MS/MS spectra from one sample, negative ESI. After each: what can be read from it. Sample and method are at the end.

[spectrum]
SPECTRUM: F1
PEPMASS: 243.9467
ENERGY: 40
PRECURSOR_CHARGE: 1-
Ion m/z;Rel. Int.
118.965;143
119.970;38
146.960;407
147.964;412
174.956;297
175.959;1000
Reads as inorganic or metal-containing ion. (p = 0.80). RT 11.7 min.

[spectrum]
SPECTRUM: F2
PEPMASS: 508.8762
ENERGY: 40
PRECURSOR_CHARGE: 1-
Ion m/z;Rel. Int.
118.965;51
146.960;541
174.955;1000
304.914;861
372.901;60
Reads as inorganic or metal-containing ion. (p = 0.80). RT 11.6 min.

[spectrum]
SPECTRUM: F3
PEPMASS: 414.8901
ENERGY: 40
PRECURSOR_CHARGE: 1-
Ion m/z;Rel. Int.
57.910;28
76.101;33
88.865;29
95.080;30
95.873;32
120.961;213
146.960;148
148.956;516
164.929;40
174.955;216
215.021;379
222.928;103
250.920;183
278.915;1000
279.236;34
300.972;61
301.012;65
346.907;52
Reads as inorganic or metal-containing ion. (p = 0.80). RT 11.6 min.

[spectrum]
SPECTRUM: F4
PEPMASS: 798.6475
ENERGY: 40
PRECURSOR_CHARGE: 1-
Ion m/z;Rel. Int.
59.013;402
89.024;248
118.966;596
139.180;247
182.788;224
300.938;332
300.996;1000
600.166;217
Ion formula probably C46H88NO9-. The spectrum may be mixed. RT 11.6 min.

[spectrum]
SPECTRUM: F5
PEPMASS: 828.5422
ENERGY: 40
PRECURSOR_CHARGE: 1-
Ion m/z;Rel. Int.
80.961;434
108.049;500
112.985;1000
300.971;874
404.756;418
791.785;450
Ion formula probably C42H77F3NO11-. This ion alone may not settle the call. RT 11.6 min.

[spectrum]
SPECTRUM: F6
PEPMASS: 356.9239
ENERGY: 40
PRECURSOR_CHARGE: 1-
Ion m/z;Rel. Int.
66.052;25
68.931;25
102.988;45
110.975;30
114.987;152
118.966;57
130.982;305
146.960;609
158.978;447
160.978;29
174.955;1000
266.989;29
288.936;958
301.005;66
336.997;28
Reads as inorganic or metal-containing ion. (p = 0.80). RT 11.6 min.

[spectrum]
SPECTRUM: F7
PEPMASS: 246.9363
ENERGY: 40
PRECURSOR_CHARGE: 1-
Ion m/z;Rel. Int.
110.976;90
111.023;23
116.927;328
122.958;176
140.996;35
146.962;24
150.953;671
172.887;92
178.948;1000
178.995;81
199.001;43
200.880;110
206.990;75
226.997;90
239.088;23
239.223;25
Reads as inorganic or metal-containing ion. (p = 0.80). RT 11.6 min.

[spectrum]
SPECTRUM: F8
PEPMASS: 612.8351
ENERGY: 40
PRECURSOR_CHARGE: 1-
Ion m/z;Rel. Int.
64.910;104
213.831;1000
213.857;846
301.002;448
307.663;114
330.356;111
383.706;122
Reads as inorganic or metal-containing ion. (p = 0.65). RT 11.6 min.

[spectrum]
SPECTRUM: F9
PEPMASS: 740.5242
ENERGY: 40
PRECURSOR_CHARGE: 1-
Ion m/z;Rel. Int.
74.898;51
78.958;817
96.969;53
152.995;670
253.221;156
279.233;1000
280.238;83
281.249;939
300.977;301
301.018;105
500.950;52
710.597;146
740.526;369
The ion is C41H75NO8P-. RT 11.6 min.

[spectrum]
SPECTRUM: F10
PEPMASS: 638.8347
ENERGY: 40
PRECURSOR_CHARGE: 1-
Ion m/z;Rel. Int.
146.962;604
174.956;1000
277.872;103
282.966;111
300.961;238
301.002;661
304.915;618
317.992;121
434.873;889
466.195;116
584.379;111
Reads as inorganic or metal-containing ion. (p = 0.80). RT 11.6 min.

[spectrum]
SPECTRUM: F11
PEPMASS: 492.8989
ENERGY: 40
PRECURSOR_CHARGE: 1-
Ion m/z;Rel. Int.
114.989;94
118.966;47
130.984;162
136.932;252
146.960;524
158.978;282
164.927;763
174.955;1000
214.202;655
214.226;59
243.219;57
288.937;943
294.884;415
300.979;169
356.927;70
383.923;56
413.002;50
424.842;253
Reads as inorganic or metal-containing ion. (p = 0.80). RT 11.6 min.

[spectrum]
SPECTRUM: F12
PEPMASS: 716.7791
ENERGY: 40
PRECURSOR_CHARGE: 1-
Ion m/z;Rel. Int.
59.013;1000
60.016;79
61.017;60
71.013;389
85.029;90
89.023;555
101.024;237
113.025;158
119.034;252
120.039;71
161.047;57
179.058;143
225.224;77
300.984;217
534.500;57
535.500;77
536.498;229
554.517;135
Unassigned. The spectrum may be mixed. RT 11.7 min.

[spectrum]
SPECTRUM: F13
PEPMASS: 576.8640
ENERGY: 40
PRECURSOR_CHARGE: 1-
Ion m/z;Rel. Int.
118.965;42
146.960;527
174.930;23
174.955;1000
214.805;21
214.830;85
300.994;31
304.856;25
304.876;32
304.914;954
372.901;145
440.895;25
Reads as inorganic or metal-containing ion. (p = 0.80). RT 11.6 min.

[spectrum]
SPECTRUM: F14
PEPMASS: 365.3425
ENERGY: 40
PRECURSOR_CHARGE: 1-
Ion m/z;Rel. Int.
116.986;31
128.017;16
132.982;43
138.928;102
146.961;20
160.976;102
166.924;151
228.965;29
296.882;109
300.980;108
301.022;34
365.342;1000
Ion formula probably C24H45O2-. RT 11.6 min.

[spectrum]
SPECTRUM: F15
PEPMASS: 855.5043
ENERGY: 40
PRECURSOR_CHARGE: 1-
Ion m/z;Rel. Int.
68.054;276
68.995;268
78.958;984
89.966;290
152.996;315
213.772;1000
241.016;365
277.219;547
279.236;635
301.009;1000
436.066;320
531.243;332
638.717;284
Likely formula C45H77O13P ([M-H]-, ion C45H76O13P-). RT 11.6 min.

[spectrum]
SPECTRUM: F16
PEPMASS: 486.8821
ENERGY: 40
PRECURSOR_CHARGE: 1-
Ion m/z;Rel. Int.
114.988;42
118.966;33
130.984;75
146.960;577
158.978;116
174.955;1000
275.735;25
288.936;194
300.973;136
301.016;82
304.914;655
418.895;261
Reads as inorganic or metal-containing ion. (p = 0.80). RT 11.6 min.

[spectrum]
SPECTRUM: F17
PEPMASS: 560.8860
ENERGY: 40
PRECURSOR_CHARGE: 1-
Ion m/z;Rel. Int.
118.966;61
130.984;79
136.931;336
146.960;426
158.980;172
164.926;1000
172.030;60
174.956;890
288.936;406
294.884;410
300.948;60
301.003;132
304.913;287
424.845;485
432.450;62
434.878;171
Reads as inorganic or metal-containing ion. (p = 0.80) The spectrum may be mixed. RT 11.6 min.

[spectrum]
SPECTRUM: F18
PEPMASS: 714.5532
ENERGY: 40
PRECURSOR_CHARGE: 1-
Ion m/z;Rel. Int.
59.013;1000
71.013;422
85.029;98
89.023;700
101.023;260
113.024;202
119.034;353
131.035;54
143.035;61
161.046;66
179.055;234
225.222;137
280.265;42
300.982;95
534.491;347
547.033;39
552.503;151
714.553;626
Unassigned. RT 11.7 min.

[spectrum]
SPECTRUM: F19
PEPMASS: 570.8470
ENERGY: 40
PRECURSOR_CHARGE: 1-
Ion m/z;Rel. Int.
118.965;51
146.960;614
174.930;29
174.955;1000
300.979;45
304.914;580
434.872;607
Reads as inorganic or metal-containing ion. (p = 0.80). RT 11.6 min.

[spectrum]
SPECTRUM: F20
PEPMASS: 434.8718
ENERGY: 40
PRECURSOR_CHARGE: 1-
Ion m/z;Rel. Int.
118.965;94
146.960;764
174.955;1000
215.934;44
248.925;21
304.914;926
Reads as inorganic or metal-containing ion. (p = 0.80). RT 11.7 min.

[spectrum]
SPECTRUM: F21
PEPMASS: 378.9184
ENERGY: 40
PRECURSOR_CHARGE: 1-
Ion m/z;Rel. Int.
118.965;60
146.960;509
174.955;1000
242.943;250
Reads as inorganic or metal-containing ion. (p = 0.80). RT 11.6 min.

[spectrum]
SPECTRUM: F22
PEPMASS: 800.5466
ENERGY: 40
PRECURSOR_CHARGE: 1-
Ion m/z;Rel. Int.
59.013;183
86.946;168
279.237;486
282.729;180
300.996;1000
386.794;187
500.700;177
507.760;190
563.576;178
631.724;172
Ion formula probably C43H79NO10P-. This scan alone may not settle the call. Much of the strong signal is not assigned to this ion. RT 11.6 min.

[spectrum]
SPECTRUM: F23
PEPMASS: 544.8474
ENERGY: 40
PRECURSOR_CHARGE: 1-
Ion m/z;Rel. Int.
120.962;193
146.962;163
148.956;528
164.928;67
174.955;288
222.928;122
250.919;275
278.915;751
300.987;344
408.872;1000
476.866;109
Reads as inorganic or metal-containing ion. (p = 0.80). RT 11.6 min.

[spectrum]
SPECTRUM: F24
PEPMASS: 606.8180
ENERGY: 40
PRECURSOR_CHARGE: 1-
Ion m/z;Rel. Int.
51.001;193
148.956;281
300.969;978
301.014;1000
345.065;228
Reads as inorganic or metal-containing ion. This scan alone may not settle the call. (p = 0.78). RT 11.6 min.

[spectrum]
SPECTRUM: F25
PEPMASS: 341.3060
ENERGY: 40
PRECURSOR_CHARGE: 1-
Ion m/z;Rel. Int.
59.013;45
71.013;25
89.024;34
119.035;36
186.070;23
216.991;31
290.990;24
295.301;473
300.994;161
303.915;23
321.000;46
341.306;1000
Ion formula probably C21H41O3-. RT 11.6 min.

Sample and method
Organism: Triticum aestivum
MS platform: Thermo Q Exactive HF-X Orbitrap
Material: grain
Strain: Zhengmai 7698
Extract: 80% methanol
Method: negative polarity, C18
Sample metadata: sample source: wheat grains; chromatography: Reversed phase; Thermo Hypersil GOLD C18 (100 x 2.1mm, 1.9um)
Data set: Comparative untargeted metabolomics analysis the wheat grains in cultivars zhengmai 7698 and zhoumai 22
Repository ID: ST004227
